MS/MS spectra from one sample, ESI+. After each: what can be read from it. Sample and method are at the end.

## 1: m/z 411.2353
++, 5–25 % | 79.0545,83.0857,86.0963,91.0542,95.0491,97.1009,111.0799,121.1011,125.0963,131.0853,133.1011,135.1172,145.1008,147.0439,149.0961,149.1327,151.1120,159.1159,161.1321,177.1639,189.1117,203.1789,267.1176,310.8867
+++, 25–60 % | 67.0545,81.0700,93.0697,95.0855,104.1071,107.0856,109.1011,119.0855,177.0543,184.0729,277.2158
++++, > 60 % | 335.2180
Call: Fragments with one fitting formula: 161.1321 C12H17+, 151.1120 C10H15O+, 149.1327 C11H17+, 149.0961 C10H13O+, 145.1008 C11H13+, 135.1172 C10H15+, 133.1011 C10H13+, 131.0853 C10H11+, 125.0963 C8H13O+, 121.1011 C9H13+, 119.0855 C9H11+, 109.1011 C8H13+, 107.0856 C8H11+, 104.1071 C5H14NO+, 97.1009 C7H13+, 95.0855 C7H11+, 95.0491 C6H7O+, 93.0697 C7H9+, 91.0542 C7H7+, 86.0963 C5H12N+, 83.0857 C6H11+, 81.0700 C6H9+, 79.0545 C6H7+, 67.0545 C5H7+. Often a marker: 104.1071 (choline), 91.0542 (benzyl or tropylium); isomers are possible. No confident formula. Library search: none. Elutes at 4.5 min.

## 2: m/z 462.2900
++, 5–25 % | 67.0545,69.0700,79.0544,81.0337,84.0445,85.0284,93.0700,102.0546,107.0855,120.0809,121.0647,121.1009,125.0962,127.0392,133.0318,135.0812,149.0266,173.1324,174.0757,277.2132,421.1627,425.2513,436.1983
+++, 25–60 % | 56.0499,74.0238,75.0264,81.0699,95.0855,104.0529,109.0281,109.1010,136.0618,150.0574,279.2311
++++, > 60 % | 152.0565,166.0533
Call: Fragments with one fitting formula: 173.1324 C13H17+, 136.0618 C5H6N5+, 127.0392 C6H7O3+, 125.0962 C8H13O+, 121.1009 C9H13+, 121.0647 C8H9O+, 120.0809 C8H10N+, 109.1010 C8H13+, 109.0281 C6H5O2+, 107.0855 C8H11+, 102.0546 C4H8NO2+, 95.0855 C7H11+, 93.0700 C7H9+, 85.0284 C4H5O2+, 84.0445 C4H6NO+, 81.0699 C6H9+, 81.0337 C5H5O+, 79.0544 C6H7+, 74.0238 C2H4NO2+, 69.0700 C5H9+, 67.0545 C5H7+, 56.0499 C3H6N+. Often a marker: 136.0618 (protonated adenine); isomers are possible. No confident formula. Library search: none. Elutes at 4.5 min.

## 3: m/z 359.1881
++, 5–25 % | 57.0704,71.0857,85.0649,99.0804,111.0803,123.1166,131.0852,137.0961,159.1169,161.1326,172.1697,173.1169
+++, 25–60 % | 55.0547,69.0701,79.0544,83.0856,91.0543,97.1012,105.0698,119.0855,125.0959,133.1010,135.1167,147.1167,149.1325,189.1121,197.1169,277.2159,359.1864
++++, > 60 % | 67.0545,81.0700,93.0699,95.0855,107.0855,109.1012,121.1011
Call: Fragments with one fitting formula: 161.1326 C12H17+, 159.1169 C12H15+, 149.1325 C11H17+, 147.1167 C11H15+, 137.0961 C9H13O+, 135.1167 C10H15+, 133.1010 C10H13+, 131.0852 C10H11+, 125.0959 C8H13O+, 123.1166 C9H15+, 121.1011 C9H13+, 119.0855 C9H11+, 111.0803 C7H11O+, 109.1012 C8H13+, 107.0855 C8H11+, 105.0698 C8H9+, 99.0804 C6H11O+, 97.1012 C7H13+, 95.0855 C7H11+, 93.0699 C7H9+, 91.0543 C7H7+, 85.0649 C5H9O+, 83.0856 C6H11+, 81.0700 C6H9+, 79.0544 C6H7+, 71.0857 C5H11+, 69.0701 C5H9+, 67.0545 C5H7+, 57.0704 C4H9+, 55.0547 C4H7+. Often a marker: 91.0543 (benzyl or tropylium); isomers are possible. Formula candidates: C18H31O5S+ (score 0.40, explains 100%); C21H28ClN2O+ (score 0.15, explains 95%). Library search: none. Elutes at 4.5 min.

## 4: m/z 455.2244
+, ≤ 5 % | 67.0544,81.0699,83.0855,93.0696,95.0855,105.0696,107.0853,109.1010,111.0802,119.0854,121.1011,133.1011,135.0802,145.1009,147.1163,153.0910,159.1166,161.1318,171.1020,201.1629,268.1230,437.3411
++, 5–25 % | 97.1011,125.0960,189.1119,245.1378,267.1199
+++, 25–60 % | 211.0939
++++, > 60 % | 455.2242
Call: Tentative composition C21H36NaO9+. Elutes at 4.6 min.
Peak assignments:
455.2242 = C21H36NaO9+ (precursor)
267.1199 = C12H20NaO5+ (C9H16O4 lost)
245.1378 = C12H21O5+
211.0939 = C9H16NaO4+
189.1119 = C9H17O4+
171.1020 = C9H15O3+
133.1011 = C10H13+
125.0960 = C8H13O+
121.1011 = C9H13+
119.0854 = C9H11+
109.1010 = C8H13+
107.0853 = C8H11+
97.1011 = C7H13+
95.0855 = C7H11+
93.0696 = C7H9+
83.0855 = C6H11+
81.0699 = C6H9+

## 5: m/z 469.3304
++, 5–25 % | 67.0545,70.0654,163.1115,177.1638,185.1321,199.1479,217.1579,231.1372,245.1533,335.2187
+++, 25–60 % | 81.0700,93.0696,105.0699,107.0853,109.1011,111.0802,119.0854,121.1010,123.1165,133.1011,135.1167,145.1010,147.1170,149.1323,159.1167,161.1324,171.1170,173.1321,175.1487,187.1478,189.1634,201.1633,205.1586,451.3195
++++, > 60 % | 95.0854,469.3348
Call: Neutral losses: H2O to 451.3195. Fragments with one fitting formula: 173.1321 C13H17+, 171.1170 C13H15+, 163.1115 C11H15O+, 161.1324 C12H17+, 159.1167 C12H15+, 149.1323 C11H17+, 147.1170 C11H15+, 145.1010 C11H13+, 135.1167 C10H15+, 133.1011 C10H13+, 123.1165 C9H15+, 121.1010 C9H13+, 119.0854 C9H11+, 111.0802 C7H11O+, 109.1011 C8H13+, 107.0853 C8H11+, 105.0699 C8H9+, 95.0854 C7H11+, 93.0696 C7H9+, 81.0700 C6H9+, 70.0654 C4H8N+, 67.0545 C5H7+. No confident formula. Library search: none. Elutes at 4.5 min.

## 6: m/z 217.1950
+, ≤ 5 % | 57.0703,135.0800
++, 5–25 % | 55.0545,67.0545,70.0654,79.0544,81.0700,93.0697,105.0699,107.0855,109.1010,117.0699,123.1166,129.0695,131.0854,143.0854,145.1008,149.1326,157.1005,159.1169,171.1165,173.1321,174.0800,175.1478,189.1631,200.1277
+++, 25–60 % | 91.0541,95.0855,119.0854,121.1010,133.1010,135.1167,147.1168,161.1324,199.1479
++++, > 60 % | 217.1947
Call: Neutral losses: C2H4 to 189.1631, C3H6 to 175.1478, C4H8 to 161.1324, C5H8 to 149.1326. Fragments with one fitting formula: 173.1321 C13H17+, 161.1324 C12H17+, 159.1169 C12H15+, 149.1326 C11H17+, 147.1168 C11H15+, 145.1008 C11H13+, 135.1167 C10H15+, 133.1010 C10H13+, 131.0854 C10H11+, 123.1166 C9H15+, 121.1010 C9H13+, 119.0854 C9H11+, 117.0699 C9H9+, 109.1010 C8H13+, 107.0855 C8H11+, 105.0699 C8H9+, 95.0855 C7H11+, 93.0697 C7H9+, 91.0541 C7H7+, 81.0700 C6H9+, 79.0544 C6H7+, 67.0545 C5H7+, 57.0703 C4H9+, 55.0545 C4H7+. Often a marker: 91.0541 (benzyl or tropylium); isomers are possible. No confident formula. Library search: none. Elutes at 4.5 min.

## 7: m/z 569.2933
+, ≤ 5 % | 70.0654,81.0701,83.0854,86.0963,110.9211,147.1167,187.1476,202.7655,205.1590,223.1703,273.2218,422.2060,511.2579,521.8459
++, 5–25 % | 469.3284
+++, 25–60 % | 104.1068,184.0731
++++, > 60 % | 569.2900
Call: Fragments with one fitting formula: 147.1167 C11H15+, 104.1068 C5H14NO+, 86.0963 C5H12N+, 83.0854 C6H11+, 81.0701 C6H9+, 70.0654 C4H8N+. Often a marker: 104.1068 (choline); isomers are possible. No confident formula. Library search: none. Elutes at 4.5 min.

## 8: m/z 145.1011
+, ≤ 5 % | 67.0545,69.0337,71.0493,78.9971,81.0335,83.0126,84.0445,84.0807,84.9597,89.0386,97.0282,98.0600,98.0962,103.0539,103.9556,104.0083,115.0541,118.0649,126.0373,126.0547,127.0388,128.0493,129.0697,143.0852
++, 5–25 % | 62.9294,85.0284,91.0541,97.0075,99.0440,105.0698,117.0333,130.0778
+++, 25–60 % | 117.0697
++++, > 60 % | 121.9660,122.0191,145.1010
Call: Composition C11H13+; not identified further. This scan alone may not settle the call. Some main peaks are unassigned, so the spectrum may be mixed. Elutes at 4.6 min.

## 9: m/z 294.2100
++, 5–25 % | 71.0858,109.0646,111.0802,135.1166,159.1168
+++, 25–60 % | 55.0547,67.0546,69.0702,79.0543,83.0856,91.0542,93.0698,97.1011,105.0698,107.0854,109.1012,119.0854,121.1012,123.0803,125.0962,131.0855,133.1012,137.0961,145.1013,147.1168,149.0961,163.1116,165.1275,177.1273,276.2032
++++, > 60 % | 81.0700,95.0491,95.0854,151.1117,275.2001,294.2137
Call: Fragments with one fitting formula: 93.0698 C7H9+, 91.0542 C7H7+, 83.0856 C6H11+, 81.0700 C6H9+, 79.0543 C6H7+, 71.0858 C5H11+, 69.0702 C5H9+, 67.0546 C5H7+, 55.0547 C4H7+. Often a marker: 91.0542 (benzyl or tropylium); isomers are possible. No confident formula. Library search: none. Elutes at 4.5 min.

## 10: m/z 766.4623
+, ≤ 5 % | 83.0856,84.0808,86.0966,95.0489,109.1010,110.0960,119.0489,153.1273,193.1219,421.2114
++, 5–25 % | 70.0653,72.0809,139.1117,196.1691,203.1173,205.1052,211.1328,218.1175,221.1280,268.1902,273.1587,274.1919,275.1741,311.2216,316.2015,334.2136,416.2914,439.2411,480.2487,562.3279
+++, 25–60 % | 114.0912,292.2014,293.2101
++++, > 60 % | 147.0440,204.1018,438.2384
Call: Fragments with one fitting formula: 139.1117 C9H15O+, 114.0912 C6H12NO+, 72.0809 C4H10N+, 70.0653 C4H8N+. No confident formula. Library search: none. Elutes at 4.6 min.

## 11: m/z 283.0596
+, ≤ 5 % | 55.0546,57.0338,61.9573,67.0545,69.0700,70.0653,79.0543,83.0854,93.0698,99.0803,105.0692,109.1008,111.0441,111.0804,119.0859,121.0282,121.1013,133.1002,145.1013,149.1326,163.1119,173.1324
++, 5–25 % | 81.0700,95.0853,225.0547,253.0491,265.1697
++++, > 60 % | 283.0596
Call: Neutral losses: CH2O to 253.0491. Fragments with one fitting formula: 111.0804 C7H11O+, 111.0441 C6H7O2+, 99.0803 C6H11O+, 93.0698 C7H9+, 83.0854 C6H11+, 81.0700 C6H9+, 79.0543 C6H7+, 70.0653 C4H8N+, 69.0700 C5H9+, 67.0545 C5H7+, 57.0338 C3H5O+, 55.0546 C4H7+. No confident formula. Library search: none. Elutes at 4.5 min.

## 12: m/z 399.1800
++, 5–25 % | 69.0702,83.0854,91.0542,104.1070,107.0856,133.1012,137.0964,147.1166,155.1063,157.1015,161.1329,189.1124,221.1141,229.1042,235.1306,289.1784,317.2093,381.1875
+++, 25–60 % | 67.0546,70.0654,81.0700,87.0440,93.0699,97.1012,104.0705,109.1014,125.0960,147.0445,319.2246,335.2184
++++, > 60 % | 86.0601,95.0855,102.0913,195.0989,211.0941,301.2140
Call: Neutral losses: SO3 to 319.2246. Fragments with one fitting formula: 161.1329 C12H17+, 157.1015 C12H13+, 147.1166 C11H15+, 137.0964 C9H13O+, 133.1012 C10H13+, 125.0960 C8H13O+, 109.1014 C8H13+, 107.0856 C8H11+, 104.1070 C5H14NO+, 104.0705 C4H10NO2+, 102.0913 C5H12NO+, 97.1012 C7H13+, 95.0855 C7H11+, 93.0699 C7H9+, 91.0542 C7H7+, 87.0440 C4H7O2+, 86.0601 C4H8NO+, 83.0854 C6H11+, 81.0700 C6H9+, 70.0654 C4H8N+, 69.0702 C5H9+, 67.0546 C5H7+. Often a marker: 104.1070 (choline), 70.0654 (proline immonium); isomers are possible. No confident formula. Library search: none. Elutes at 4.5 min.

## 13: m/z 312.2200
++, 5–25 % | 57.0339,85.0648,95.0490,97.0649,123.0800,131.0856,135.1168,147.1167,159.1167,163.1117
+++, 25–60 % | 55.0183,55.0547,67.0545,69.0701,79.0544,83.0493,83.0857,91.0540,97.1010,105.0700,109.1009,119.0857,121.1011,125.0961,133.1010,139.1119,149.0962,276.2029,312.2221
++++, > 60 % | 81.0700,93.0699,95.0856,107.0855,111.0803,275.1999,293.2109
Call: Fragments with one fitting formula: 147.1167 C11H15+, 135.1168 C10H15+, 133.1010 C10H13+, 121.1011 C9H13+, 119.0857 C9H11+, 111.0803 C7H11O+, 109.1009 C8H13+, 107.0855 C8H11+, 105.0700 C8H9+, 97.1010 C7H13+, 97.0649 C6H9O+, 95.0856 C7H11+, 95.0490 C6H7O+, 93.0699 C7H9+, 91.0540 C7H7+, 85.0648 C5H9O+, 83.0857 C6H11+, 83.0493 C5H7O+, 81.0700 C6H9+, 79.0544 C6H7+, 69.0701 C5H9+, 67.0545 C5H7+, 57.0339 C3H5O+, 55.0547 C4H7+, 55.0183 C3H3O+. Often a marker: 91.0540 (benzyl or tropylium); isomers are possible. No confident formula. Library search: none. Elutes at 4.5 min.

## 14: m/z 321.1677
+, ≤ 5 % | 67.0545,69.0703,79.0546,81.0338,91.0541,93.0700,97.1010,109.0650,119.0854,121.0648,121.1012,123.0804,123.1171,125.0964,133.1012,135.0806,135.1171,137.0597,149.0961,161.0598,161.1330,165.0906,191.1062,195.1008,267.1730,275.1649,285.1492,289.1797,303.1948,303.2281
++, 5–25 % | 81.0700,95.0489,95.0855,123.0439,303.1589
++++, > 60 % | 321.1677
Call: Tentative composition C16H26NaO5+. This ion alone may not settle the call. Elutes at 4.5 min.
Peak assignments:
321.1677 = C16H26NaO5+ (precursor)
195.1008 = C11H15O3+ (C5H11NaO2 lost)
191.1062 = C12H15O2+ (C4H11NaO3 lost)
165.0906 = C10H13O2+ (C6H13NaO3 lost)
161.1330 = C12H17+ (C4H9NaO5 lost)
161.0598 = C10H9O2+ (C6H17NaO3 lost)
149.0961 = C10H13O+ (C6H13NaO4 lost)
137.0597 = C8H9O2+ (C8H17NaO3 lost)
135.1171 = C10H15+ (C6H11NaO5 lost)
135.0806 = C9H11O+ (C7H15NaO4 lost)
133.1012 = C10H13+ (C6H13NaO5 lost)
125.0964 = C8H13O+ (C8H13NaO4 lost)
123.1171 = C9H15+ (C7H11NaO5 lost)
123.0804 = C8H11O+ (C8H15NaO4 lost)
123.0439 = C7H7O2+ (C9H19NaO3 lost)
121.1012 = C9H13+
121.0648 = C8H9O+
119.0854 = C9H11+
109.0650 = C7H9O+
97.1010 = C7H13+
95.0855 = C7H11+
95.0489 = C6H7O+
93.0700 = C7H9+
91.0541 = C7H7+
81.0700 = C6H9+
81.0338 = C5H5O+
79.0546 = C6H7+
69.0703 = C5H9+
67.0545 = C5H7+

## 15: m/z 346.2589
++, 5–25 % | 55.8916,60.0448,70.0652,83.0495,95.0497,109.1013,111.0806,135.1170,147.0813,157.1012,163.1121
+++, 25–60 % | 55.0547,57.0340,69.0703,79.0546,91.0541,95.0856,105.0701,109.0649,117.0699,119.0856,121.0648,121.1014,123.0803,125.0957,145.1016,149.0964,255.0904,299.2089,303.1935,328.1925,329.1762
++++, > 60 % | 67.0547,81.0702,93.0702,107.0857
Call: Tentative composition C18H36NO5+. Elutes at 4.5 min.
Peak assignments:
163.1121 = C11H15O+ (C7H21NO4 lost)
157.1012 = C12H13+ (C6H23NO5 lost)
149.0964 = C10H13O+ (C8H23NO4 lost)
147.0813 = C10H11O+ (C8H25NO4 lost)
145.1016 = C11H13+
135.1170 = C10H15+
125.0957 = C8H13O+
123.0803 = C8H11O+
121.1014 = C9H13+
121.0648 = C8H9O+
119.0856 = C9H11+
117.0699 = C9H9+
111.0806 = C7H11O+
109.1013 = C8H13+
109.0649 = C7H9O+
107.0857 = C8H11+
105.0701 = C8H9+
95.0856 = C7H11+
95.0497 = C6H7O+
93.0702 = C7H9+
91.0541 = C7H7+
83.0495 = C5H7O+
81.0702 = C6H9+
79.0546 = C6H7+
70.0652 = C4H8N+
69.0703 = C5H9+
67.0547 = C5H7+
60.0448 = C2H6NO+
57.0340 = C3H5O+
55.0547 = C4H7+

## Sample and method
Source given for the study: C57BL/6N
Instrument: Q Exactive
This injection: material: control food; latitude and longitude as deposited: 42.06 N, 87.67 W; method: C18 reverse phase, positive mode, Q Exactive; extract: methanol-water (1:1); time: pre sleep deprivation
Title: ONR Primary - Stool
